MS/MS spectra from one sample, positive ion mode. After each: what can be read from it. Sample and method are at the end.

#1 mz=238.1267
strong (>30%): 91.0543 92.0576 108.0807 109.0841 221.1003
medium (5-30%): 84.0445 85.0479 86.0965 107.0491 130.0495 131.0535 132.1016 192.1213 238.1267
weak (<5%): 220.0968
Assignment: Ion C12H17N2O3+, likely [M+H]+ of C12H16N2O3; structure open. What was isolated is the M+1 isotope of that ion. Observed at 1.1 min.

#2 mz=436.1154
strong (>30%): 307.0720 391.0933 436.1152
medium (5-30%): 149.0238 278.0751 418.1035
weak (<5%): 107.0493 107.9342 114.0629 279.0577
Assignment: Ion C17H23N3NaO7S+, likely [M+Na]+ of C17H23N3O7S; structure open. A better scan would help confirm this. Observed at 1.6 min.
Chance of each structure for C17H23N3O7S [M+Na]+: S-(4-Hydroxybenzyl)glutathione, NC(CCC(=O)NC(CSCc1ccc(O)cc1)C(=O)NCC(=O)O)C(=O)O, p=0.16 | something else, p=0.84
Peak formulas, by exact mass: 436.1152 = C17H23N3NaO7S+ precursor | 418.1035 = C17H21N3NaO6S+ (loss of H2O) | 391.0933 = C16H20N2NaO6S+ (loss of CH3NO) | 307.0720 = C12H16N2NaO4S+ | 279.0577 = C16H11N2OS+ | 149.0238 = C8H5O3+ | 107.0493 = C7H7O+

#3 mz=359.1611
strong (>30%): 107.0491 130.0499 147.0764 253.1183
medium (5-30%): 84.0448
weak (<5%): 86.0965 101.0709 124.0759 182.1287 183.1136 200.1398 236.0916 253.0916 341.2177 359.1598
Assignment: Ion C19H23N2O5+, likely [M+H]+ of C19H22N2O5; structure open. Observed at 1.8 min.
Peak formulas, by exact mass: 359.1598 = C19H23N2O5+ precursor | 253.1183 = C12H17N2O4+ | 147.0764 = C5H11N2O3+ | 130.0499 = C5H8NO3+ | 107.0491 = C7H7O+ | 84.0448 = C4H6NO+

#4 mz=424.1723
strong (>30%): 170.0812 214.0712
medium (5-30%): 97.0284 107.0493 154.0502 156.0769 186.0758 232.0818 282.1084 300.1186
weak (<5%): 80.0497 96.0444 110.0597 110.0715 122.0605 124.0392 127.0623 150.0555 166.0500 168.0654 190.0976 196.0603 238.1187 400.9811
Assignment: Ion formula probably C19H26N3O8+. Observed at 1.8 min.
Peak formulas, by exact mass: 300.1186 = C12H18N3O6+ | 282.1084 = C12H16N3O5+ | 232.0818 = C9H14NO6+ | 214.0712 = C9H12NO5+ | 186.0758 = C8H12NO4+ | 170.0812 = C8H12NO3+ | 156.0769 = C6H10N3O2+ | 154.0502 = C7H8NO3+ | 122.0605 = C7H8NO+ | 107.0493 = C7H7O+ | 97.0284 = C5H5O2+

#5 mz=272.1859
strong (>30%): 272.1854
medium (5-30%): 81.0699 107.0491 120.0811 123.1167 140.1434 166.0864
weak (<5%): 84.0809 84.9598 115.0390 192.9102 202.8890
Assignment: Ion C14H26NO4+, likely [M+H]+ of C14H25NO4; structure open. Observed at 1.9 min.
Chance of each structure for C14H25NO4 [M+H]+: CC1(C)CC(OC(=O)CCCC(=O)O)CC(C)(C)N1, p=0.42 | COC(=O)CCC(=O)OC1CC(C)(C)NC(C)(C)C1, p=0.20 | CC(CC(=O)OC1CC(C)(C)NC(C)(C)C1)C(=O)O, p=0.04 | something else, p=0.34
Peak formulas, by exact mass: 272.1854 = C14H26NO4+ precursor | 140.1434 = C9H18N+ | 123.1167 = C9H15+ | 120.0811 = C8H10N+ | 115.0390 = C5H7O3+ | 107.0491 = C7H7O+ | 84.0809 = C5H10N+ | 81.0699 = C6H9+

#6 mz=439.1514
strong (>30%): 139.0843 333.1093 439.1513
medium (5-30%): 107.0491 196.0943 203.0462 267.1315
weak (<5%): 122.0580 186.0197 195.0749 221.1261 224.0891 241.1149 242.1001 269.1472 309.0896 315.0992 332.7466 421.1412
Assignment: Ion C18H28N2NaO7S+, likely [M+Na]+ of C18H28N2O7S; structure open. Observed at 2.0 min.
Chance of each structure for C18H28N2O7S [M+Na]+: CC(C)(CO)C(O)C(=O)NCCC(=O)NCCS(=O)(=O)Cc1ccc(O)cc1 (in silico), p=0.21 | something else, p=0.79
Peak formulas, by exact mass: 439.1513 = C18H28N2NaO7S+ precursor | 333.1093 = C11H22N2NaO6S+ | 315.0992 = C11H20N2NaO5S+ | 267.1315 = C11H20N2NaO4+ | 196.0943 = C8H15NNaO3+ | 139.0843 = C5H12N2NaO+ | 107.0491 = C7H7O+

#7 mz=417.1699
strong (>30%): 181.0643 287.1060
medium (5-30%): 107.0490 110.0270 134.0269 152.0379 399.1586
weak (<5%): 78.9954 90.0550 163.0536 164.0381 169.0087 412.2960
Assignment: Ion C18H29N2O7S+, likely [M+H]+ of C18H28N2O7S; structure open. Another ion of the same compound would help confirm this. Observed at 2.0 min.
Peak formulas, by exact mass: 399.1586 = C18H27N2O6S+ (loss of H2O) | 287.1060 = C12H19N2O4S+ | 152.0379 = C4H10NO3S+ | 134.0269 = C4H8NO2S+ | 110.0270 = C2H8NO2S+ | 107.0490 = C7H7O+

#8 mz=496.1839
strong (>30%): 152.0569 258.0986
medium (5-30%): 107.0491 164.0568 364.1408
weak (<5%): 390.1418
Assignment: Mass differences fit C5H8O4 to 364.1408. Fragments with one fitting formula: 164.0568 C6H6N5O+, 107.0491 C7H7O+. Observed at 2.1 min.

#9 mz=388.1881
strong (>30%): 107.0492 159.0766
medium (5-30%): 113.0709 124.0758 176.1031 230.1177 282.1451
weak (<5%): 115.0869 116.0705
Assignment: Fragments with one fitting formula: 159.0766 C6H11N2O3+, 124.0758 C7H10NO+, 113.0709 C5H9N2O+, 107.0492 C7H7O+. Formula candidates: C20H26N3O5+ 0.24. Observed at 2.2 min.

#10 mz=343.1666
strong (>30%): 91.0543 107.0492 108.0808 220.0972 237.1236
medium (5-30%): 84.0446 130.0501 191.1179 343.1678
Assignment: Ion C19H23N2O4+, likely [M+H]+ of C19H22N2O4; structure open. Observed at 2.3 min.
Chance of each structure for C19H22N2O4 [M+H]+: O=C(CCC(NCc1ccccc1O)C(=O)O)NCc1ccccc1 (in silico), p=0.13 | something else, p=0.87
Peak formulas, by exact mass: 343.1678 = C19H23N2O4+ precursor | 237.1236 = C12H17N2O3+ | 220.0972 = C12H14NO3+ | 191.1179 = C11H15N2O+ | 130.0501 = C5H8NO3+ | 108.0808 = C7H10N+ | 107.0492 = C7H7O+ | 91.0543 = C7H7+ | 84.0446 = C4H6NO+

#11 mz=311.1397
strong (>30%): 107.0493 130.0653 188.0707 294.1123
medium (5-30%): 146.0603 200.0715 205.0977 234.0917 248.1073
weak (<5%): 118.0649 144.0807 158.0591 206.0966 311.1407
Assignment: Tentatively O=C(O)C(Cc1c[nH]c2ccccc12)NCc1ccc(O)cc1 or a related isomer (C18H18N2O3, [M+H]+). Observed at 2.4 min.
Chance of each structure for C18H18N2O3 [M+H]+: O=C(O)C(Cc1c[nH]c2ccccc12)NCc1ccc(O)cc1, p=0.31 | something else, p=0.69
Peak formulas, by exact mass: 311.1407 = C18H19N2O3+ precursor | 294.1123 = C18H16NO3+ (loss of NH3) | 248.1073 = C17H14NO+ (loss of CH5NO2) | 234.0917 = C16H12NO+ (loss of C2H7NO2) | 205.0977 = C11H13N2O2+ | 200.0715 = C12H10NO2+ | 188.0707 = C11H10NO2+ | 146.0603 = C9H8NO+ | 130.0653 = C9H8N+ | 107.0493 = C7H7O+

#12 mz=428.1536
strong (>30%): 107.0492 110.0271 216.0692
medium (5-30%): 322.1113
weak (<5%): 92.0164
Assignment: Formula candidates: C23H26NO5S+ 0.76. Top candidate: [M+H]+ of C23H25NO5S. If C23H26NO5S+: peaks explained: 322.1113 C16H20NO4S+, 216.0692 C9H14NO3S+, 110.0271 C2H8NO2S+, 107.0492 C7H7O+. Observed at 2.4 min.

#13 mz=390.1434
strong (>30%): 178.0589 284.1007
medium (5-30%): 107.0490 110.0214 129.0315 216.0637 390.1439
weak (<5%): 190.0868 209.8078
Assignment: Ion C20H21N3NaO4+, likely [M+Na]+ of C20H21N3O4; structure open. Observed at 2.6 min.
Peak formulas, by exact mass: 390.1439 = C20H21N3NaO4+ precursor | 284.1007 = C13H15N3NaO3+ | 216.0637 = C10H11NNaO3+ | 178.0589 = C6H9N3NaO2+ | 129.0315 = C7H6NaO+ | 110.0214 = C3H5NNaO2+ | 107.0490 = C7H7O+

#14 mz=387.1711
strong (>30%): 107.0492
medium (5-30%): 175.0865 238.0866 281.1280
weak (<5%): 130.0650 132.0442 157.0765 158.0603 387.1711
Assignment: Ion formula probably C24H23N2O3+. Observed at 2.8 min.
Peak formulas, by exact mass: 387.1711 = C24H23N2O3+ precursor | 281.1280 = C17H17N2O2+ | 238.0866 = C15H12NO2+ | 175.0865 = C10H11N2O+ | 158.0603 = C10H8NO+ | 107.0492 = C7H7O+

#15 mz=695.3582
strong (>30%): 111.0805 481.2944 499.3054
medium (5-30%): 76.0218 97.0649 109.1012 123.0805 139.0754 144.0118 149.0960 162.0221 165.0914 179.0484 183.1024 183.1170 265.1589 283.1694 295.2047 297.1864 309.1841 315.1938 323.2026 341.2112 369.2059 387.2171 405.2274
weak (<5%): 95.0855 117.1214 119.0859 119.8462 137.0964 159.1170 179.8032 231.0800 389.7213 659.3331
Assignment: Fragments with one fitting formula: 165.0914 C10H13O2+, 149.0960 C10H13O+, 123.0805 C8H11O+, 111.0805 C7H11O+, 109.1012 C8H13+, 97.0649 C6H9O+. Observed at 3.0 min.

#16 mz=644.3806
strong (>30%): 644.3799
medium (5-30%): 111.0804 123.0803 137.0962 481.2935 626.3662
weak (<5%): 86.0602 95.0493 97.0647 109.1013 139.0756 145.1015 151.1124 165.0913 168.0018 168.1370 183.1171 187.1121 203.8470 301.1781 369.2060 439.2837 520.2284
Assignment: Fragments with one fitting formula: 151.1124 C10H15O+, 145.1015 C11H13+, 137.0962 C9H13O+, 123.0803 C8H11O+, 111.0804 C7H11O+, 109.1013 C8H13+, 97.0647 C6H9O+, 95.0493 C6H7O+, 86.0602 C4H8NO+. Observed at 3.3 min.

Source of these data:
Species: Cucumis melo and Bacillus subtilis
Mass spectrometer: Q Exactive
Preparation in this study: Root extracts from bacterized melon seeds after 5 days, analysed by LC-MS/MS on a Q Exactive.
Time: 5 days
Material: seed root
Setting: root position: extremo
Dataset: Bacterized roots 3
